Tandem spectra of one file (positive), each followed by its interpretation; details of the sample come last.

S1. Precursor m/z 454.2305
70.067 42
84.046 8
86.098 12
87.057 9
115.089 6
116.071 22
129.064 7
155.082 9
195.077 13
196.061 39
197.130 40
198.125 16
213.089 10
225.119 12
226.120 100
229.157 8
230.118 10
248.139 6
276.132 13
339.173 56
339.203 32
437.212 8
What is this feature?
Fragments with one fitting formula: 116.071 C5H10NO2+. Observed at 469 s.

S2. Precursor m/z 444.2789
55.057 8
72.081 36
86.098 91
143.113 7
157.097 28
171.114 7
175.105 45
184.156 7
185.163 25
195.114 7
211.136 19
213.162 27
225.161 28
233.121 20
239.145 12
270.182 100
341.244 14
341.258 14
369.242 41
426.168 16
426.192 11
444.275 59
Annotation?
Fragments with one fitting formula: 86.098 C5H12N+, 72.081 C4H10N+. Often a marker: 86.098 (leucine or isoleucine immonium); isomers are possible. Observed at 472 s.

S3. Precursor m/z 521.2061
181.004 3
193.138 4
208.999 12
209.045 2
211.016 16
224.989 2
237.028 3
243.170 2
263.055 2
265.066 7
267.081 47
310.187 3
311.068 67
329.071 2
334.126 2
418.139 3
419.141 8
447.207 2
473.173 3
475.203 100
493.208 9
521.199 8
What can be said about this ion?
Mass differences fit CH2O2 to 475.203. Candidate ion formulas, none certain: C24H33N4O7S+ (score 0.21, explains 92%). Observed at 472 s.

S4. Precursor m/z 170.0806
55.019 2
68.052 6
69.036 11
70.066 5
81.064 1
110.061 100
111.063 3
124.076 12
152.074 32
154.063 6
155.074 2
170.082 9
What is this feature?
Ion formula probably C8H12NO3+. Observed at 473 s.
Peak assignments: 70.066 C4H8N+; 110.061 C6H8NO+ loss of C2H4O2; 124.076 C7H10NO+ loss of CH2O2; 170.082 precursor
Possible structures for C8H11NO3 [M+H]+ (probability): 0.29 3-(4,5-dimethyl-1,3-oxazol-2-yl)propanoic acid, Cc1nc(CCC(=O)O)oc1C; 0.71 other

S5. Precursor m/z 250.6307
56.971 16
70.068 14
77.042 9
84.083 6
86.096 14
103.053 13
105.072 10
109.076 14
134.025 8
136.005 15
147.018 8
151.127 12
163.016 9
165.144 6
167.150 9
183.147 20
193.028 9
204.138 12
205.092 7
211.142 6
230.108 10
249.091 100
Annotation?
Not annotated. Observed at 473 s.

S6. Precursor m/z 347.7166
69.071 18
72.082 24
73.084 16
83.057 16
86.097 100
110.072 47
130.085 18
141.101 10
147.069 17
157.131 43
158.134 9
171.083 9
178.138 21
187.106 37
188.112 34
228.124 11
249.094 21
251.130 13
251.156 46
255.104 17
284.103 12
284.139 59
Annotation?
Fragments with one fitting formula: 86.097 C5H12N+, 72.082 C4H10N+, 69.071 C5H9+. Observed at 473 s.

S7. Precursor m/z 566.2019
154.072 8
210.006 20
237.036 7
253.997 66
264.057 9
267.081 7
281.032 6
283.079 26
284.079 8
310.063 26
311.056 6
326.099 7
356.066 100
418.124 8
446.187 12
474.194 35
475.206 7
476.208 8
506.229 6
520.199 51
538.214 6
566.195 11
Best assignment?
Mass differences fit CH2O2 to 520.199. Candidate ion formulas, none certain: C22H36N3O12S+ (score 0.11, explains 97%). Observed at 474 s.

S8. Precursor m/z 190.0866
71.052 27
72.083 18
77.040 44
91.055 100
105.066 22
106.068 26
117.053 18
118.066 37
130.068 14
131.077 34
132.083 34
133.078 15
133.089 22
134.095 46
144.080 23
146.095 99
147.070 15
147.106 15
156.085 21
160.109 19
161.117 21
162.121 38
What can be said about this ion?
C11H12NO2+; most likely C11H11NO2 as [M+H]+. No structure assigned. Observed at 475 s.

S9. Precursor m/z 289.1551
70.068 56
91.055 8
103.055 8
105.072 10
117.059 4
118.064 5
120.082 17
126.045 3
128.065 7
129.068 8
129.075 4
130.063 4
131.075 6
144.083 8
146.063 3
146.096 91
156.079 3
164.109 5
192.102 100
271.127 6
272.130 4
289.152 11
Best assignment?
Fragments with one fitting formula: 120.082 C8H10N+, 103.055 C8H7+, 91.055 C7H7+. Often a marker: 120.082 (phenylalanine immonium); isomers are possible. Observed at 475 s.

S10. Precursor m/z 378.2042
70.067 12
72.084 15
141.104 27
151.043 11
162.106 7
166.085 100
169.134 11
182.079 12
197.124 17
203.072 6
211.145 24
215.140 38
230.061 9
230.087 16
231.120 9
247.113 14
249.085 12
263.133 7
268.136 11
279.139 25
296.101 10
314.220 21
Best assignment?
Fragments with one fitting formula: 141.104 C7H13N2O+. Observed at 475 s.

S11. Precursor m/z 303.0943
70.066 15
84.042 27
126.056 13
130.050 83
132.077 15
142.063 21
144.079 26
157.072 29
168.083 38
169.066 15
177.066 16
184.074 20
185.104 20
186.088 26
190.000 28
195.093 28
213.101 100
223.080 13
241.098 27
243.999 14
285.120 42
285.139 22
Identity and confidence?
Fragments with one fitting formula: 126.056 C6H8NO2+, 70.066 C4H8N+. Observed at 476 s.

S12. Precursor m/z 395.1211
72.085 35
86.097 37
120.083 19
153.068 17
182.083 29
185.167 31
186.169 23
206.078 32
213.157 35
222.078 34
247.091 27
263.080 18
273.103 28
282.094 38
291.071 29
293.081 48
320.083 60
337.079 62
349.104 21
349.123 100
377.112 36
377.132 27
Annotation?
Mass differences fit H2O to 377.112, C5H8O4 to 263.080. Fragments with one fitting formula: 86.097 C5H12N+. Often a marker: 86.097 (leucine or isoleucine immonium); isomers are possible. Observed at 476 s.

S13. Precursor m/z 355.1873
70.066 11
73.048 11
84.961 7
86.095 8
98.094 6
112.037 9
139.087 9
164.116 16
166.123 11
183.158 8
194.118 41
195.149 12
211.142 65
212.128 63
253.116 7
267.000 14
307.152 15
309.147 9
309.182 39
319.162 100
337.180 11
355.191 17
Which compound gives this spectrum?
Mass differences fit CH2O2 to 309.182. Fragments with one fitting formula: 70.066 C4H8N+. Observed at 478 s.

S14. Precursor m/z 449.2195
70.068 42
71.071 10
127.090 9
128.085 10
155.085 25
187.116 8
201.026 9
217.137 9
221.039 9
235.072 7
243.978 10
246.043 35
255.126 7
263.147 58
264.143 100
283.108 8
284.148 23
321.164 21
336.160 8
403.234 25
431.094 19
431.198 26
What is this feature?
Ion formula probably C21H30N5O6+. What was isolated is the M+1 isotope of that ion. Observed at 478 s.

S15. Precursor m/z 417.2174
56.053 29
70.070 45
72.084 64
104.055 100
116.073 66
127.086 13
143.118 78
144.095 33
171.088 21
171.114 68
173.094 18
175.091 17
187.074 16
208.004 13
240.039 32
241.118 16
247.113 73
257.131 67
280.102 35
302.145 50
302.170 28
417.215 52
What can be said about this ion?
Ion formula probably C18H33N4O5S+. Observed at 479 s.
Peak assignments: 127.086 C6H11N2O+; 143.118 C7H15N2O+; 144.095 C11H12+•; 171.088 C6H11N4O2+; 171.114 C8H15N2O2+; 175.091 C7H15N2OS+; 187.074 C10H9N3O+•; 241.118 C11H17N2O4+; 247.113 C10H19N2O3S+; 257.131 C15H17N2O2+; 302.145 C17H22N2OS+•; 417.215 precursor

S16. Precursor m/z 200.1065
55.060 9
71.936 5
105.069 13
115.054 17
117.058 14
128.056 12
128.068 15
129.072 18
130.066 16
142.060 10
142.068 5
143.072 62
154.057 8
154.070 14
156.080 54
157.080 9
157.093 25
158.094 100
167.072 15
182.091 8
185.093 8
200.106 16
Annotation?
The ion is C13H14NO+. This ion alone may not settle the call. Observed at 481 s.

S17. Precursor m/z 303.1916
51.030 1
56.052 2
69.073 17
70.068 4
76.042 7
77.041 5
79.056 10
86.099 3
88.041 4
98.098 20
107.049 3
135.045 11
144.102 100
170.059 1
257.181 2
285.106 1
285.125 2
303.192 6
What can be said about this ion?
Fragments with one fitting formula: 98.098 C6H12N+. Candidate ion formulas, none certain: C14H27N2O5+ (score 0.21, explains 46%). Observed at 483 s.

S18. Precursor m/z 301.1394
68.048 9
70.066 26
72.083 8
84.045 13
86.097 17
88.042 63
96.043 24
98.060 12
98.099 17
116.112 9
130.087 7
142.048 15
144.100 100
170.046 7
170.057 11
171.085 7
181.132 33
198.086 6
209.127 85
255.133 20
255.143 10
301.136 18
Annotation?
Ion formula probably C13H21N2O6+. Observed at 484 s.

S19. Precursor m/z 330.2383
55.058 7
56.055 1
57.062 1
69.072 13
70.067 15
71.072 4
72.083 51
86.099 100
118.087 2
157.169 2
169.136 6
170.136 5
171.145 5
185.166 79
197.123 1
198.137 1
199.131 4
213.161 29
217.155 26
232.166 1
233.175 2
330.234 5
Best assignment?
Ion formula probably C16H32N3O4+. This scan alone may not settle the call. Some main peaks are unassigned, so the spectrum may be mixed. Observed at 485 s.

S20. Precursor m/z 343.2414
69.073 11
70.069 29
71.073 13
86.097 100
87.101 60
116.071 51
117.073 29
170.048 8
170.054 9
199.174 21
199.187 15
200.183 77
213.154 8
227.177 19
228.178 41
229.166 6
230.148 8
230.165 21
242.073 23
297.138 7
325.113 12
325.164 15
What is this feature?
The ion is C17H32N3O4+. What was isolated is the M+1 isotope of that ion. Observed at 485 s.

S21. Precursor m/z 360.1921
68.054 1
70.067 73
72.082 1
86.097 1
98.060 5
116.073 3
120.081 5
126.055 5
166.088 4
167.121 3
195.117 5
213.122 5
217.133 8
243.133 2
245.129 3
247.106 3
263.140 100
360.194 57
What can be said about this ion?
[M+H]+ of C19H25N3O4; a weak lead is Pro-Pro-Phe, O=C(O)C(Cc1ccccc1)NC(=O)C1CCCN1C(=O)C1CCCN1 or something close to it. Likely class: Polypeptides. Observed at 485 s.
Peak assignments: 98.060 C5H8NO+; 120.081 C8H10N+; 126.055 C6H8NO2+; 166.088 C9H12NO2+; 195.117 C15H15+; 217.133 C13H17N2O+; 263.140 C14H19N2O3+ loss of C5H7NO; 360.194 precursor
Possible structures for C19H25N3O4 [M+H]+ (probability): 0.57 Pro-Pro-Phe, O=C(O)C(Cc1ccccc1)NC(=O)C1CCCN1C(=O)C1CCCN1; 0.04 Pro-Phe-Pro, O=C(NC(Cc1ccccc1)C(=O)N1CCCC1C(=O)O)C1CCCN1; 0.39 other

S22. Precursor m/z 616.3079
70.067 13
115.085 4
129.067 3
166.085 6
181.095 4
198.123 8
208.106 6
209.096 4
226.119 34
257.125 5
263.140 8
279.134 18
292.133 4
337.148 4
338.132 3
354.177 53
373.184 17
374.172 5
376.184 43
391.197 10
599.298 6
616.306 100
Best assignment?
[M+H]+ of C29H41N7O8; a weak lead is NC(=O)CCC(NC(=O)C1CCCN1)C(=O)NC(CCC(N)=O)C(=O)N1CCCC1C(=O)NC(Cc1ccccc1)C(=O)O or something close to it. Likely class: Polypeptides. Observed at 485 s.
Peak assignments: 129.067 C5H9N2O2+; 198.123 C9H16N3O2+; 209.096 C15H13O+; 226.119 C10H16N3O3+; 263.140 C14H19N2O3+; 338.132 C10H20N5O8+; 374.172 C19H24N3O5+; 616.306 precursor
Possible structures for C29H41N7O8 [M+H]+ (probability): 0.33 NC(=O)CCC(NC(=O)C1CCCN1)C(=O)NC(CCC(N)=O)C(=O)N1CCCC1C(=O)NC(Cc1ccccc1)C(=O)O; 0.67 other

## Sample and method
Source given for the study: vinegar
Mass spectrometer: Agilent 5977B,  TripleTOF5600
Material: commercial vinegar
Project: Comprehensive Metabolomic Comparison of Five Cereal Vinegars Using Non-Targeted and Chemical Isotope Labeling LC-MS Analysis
